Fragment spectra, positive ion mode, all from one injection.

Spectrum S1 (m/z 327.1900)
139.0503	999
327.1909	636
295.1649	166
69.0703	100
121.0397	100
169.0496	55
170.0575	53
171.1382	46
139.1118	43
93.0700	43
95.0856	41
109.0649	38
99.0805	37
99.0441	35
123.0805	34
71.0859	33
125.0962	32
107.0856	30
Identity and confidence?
Mass differences fit CH4O to 295.1649. Small ions: 139.0503 C6H7N2O2+, 69.0703 C5H9+. Tentative formulas, best first: C16H27N2O5+, score 0.16. Retention 2.5 min.

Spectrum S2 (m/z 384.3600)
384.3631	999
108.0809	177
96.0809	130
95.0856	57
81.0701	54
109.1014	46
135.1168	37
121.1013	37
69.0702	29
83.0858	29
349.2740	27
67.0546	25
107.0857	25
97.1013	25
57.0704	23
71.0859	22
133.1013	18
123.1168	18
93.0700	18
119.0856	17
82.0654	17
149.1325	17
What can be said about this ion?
Ion C27H46N+, likely [M+H]+ of C27H45N; structure open. A better scan would help confirm this. (p = 0.74). Retention 5.4 min.
Chance of each structure for C27H45N [M+H]+: CC(C)CCCC(C)C1CCC2C3CCC4=CC(=N)CCC4(C)C3CCC12C (in silico) 10%; other 90%
Assigned peaks: m/z 57.0704 C4H9+; m/z 67.0546 C5H7+; m/z 69.0702 C5H9+; m/z 71.0859 C5H11+; m/z 81.0701 C6H9+; m/z 82.0654 C5H8N+; m/z 83.0858 C6H11+; m/z 93.0700 C7H9+; m/z 95.0856 C7H11+; m/z 96.0809 C6H10N+; m/z 97.1013 C7H13+; m/z 107.0857 C8H11+; m/z 108.0809 C7H10N+; m/z 109.1014 C8H13+; m/z 119.0856 C9H11+; m/z 123.1168 C9H15+; m/z 135.1168 C10H15+; m/z 149.1325 C11H17+; m/z 384.3631 C27H46N+ (precursor)

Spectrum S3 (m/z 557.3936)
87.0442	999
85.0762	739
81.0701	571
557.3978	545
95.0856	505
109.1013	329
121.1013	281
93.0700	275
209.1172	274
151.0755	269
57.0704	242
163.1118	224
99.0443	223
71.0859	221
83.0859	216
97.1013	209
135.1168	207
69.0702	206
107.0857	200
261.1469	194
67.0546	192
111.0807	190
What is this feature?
Small ions: 135.1168 C10H15+, 111.0807 C7H11O+, 109.1013 C8H13+, 107.0857 C8H11+, 99.0443 C5H7O2+, 97.1013 C7H13+, 95.0856 C7H11+, 93.0700 C7H9+, 87.0442 C4H7O2+, 85.0762 C4H9N2+, 83.0859 C6H11+, 81.0701 C6H9+, 71.0859 C5H11+, 69.0702 C5H9+, 67.0546 C5H7+, 57.0704 C4H9+. Tentative formulas, best first: C33H53N2O5+, score 0.31. Retention 5.7 min.

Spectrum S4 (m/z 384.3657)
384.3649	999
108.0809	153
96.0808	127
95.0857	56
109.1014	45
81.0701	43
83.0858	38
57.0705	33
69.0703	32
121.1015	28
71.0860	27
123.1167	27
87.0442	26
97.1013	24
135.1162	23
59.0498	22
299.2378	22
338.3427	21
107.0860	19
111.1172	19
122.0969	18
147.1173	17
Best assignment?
Small ions: 147.1173 C11H15+, 135.1162 C10H15+, 123.1167 C9H15+, 122.0969 C8H12N+, 111.1172 C8H15+, 109.1014 C8H13+, 108.0809 C7H10N+, 107.0860 C8H11+, 97.1013 C7H13+, 96.0808 C6H10N+, 95.0857 C7H11+, 87.0442 C4H7O2+, 83.0858 C6H11+, 81.0701 C6H9+, 71.0860 C5H11+, 69.0703 C5H9+, 59.0498 C3H7O+, 57.0705 C4H9+. Tentative formulas, best first: C24H50NS+, score 0.08. Retention 5.9 min.

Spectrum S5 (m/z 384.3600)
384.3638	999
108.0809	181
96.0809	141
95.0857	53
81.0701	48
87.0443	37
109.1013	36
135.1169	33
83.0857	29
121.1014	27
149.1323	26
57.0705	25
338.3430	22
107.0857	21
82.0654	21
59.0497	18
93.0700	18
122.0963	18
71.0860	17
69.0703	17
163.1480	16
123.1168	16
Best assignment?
Tentative composition C27H46N+. A better scan would help confirm this. (p = 0.64). Retention 6.1 min.
Assigned peaks: m/z 57.0705 C4H9+; m/z 69.0703 C5H9+; m/z 71.0860 C5H11+; m/z 81.0701 C6H9+; m/z 82.0654 C5H8N+; m/z 83.0857 C6H11+; m/z 93.0700 C7H9+; m/z 95.0857 C7H11+; m/z 96.0809 C6H10N+; m/z 107.0857 C8H11+; m/z 108.0809 C7H10N+; m/z 109.1013 C8H13+; m/z 122.0963 C8H12N+; m/z 123.1168 C9H15+; m/z 135.1169 C10H15+; m/z 149.1323 C11H17+; m/z 163.1480 C12H19+; m/z 384.3638 C27H46N+ (precursor)

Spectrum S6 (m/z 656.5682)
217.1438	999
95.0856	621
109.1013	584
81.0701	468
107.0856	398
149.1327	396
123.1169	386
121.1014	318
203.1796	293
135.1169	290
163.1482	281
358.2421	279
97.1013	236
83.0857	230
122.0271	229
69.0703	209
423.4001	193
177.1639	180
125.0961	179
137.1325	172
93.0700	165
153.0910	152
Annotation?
Small ions: 163.1482 C12H19+, 149.1327 C11H17+, 137.1325 C10H17+, 135.1169 C10H15+, 123.1169 C9H15+, 109.1013 C8H13+, 107.0856 C8H11+, 97.1013 C7H13+, 95.0856 C7H11+, 93.0700 C7H9+, 83.0857 C6H11+, 81.0701 C6H9+, 69.0703 C5H9+. Retention 6.2 min.

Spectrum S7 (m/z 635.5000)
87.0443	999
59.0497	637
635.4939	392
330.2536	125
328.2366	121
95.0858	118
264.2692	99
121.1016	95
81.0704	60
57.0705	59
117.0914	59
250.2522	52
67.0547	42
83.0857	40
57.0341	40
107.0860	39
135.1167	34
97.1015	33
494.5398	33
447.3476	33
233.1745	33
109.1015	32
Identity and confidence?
Small ions: 117.0914 C6H13O2+, 95.0858 C7H11+, 87.0443 C4H7O2+, 81.0704 C6H9+, 59.0497 C3H7O+, 57.0705 C4H9+. Tentative formulas, best first: C37H67N2O6+, score 0.47. Retention 6.7 min.

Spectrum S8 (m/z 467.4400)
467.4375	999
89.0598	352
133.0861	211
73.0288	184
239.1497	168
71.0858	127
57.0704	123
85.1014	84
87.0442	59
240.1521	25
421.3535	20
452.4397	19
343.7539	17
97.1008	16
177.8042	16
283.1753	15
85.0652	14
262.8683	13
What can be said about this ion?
Small ions: 89.0598 C4H9O2+, 87.0442 C4H7O2+, 85.1014 C6H13+, 73.0288 C3H5O2+, 71.0858 C5H11+, 57.0704 C4H9+. Often a marker: 89.0598 (polyethylene glycol unit); isomers are possible. Retention 7.1 min.

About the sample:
Species: Homo sapiens
Instrument: Q Exactive
Preparation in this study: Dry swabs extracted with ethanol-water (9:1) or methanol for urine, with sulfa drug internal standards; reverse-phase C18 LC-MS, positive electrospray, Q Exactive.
Material: anal region
Extract: ethanol-water (9:1)
Clinical group: healthy
Method: C18 positive ESI, Q Exactive
Dataset: Amerindians UrbanizationGradient
